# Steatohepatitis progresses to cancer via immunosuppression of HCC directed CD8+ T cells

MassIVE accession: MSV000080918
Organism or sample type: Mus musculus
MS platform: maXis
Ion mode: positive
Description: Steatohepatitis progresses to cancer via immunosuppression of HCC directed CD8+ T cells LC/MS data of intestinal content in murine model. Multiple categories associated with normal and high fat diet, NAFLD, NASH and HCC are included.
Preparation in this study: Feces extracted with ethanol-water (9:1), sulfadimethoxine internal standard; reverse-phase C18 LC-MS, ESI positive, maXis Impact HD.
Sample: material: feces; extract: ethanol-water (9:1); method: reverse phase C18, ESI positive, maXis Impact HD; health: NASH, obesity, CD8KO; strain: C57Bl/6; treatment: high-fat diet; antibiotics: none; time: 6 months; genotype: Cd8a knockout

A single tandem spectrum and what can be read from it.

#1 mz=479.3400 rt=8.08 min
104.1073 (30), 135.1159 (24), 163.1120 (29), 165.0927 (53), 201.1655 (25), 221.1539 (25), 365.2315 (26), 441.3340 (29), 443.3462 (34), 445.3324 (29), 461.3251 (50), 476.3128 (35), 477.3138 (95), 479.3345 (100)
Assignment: Best ion formula, uncertain: C28H47O6+. This scan alone may not settle the call.
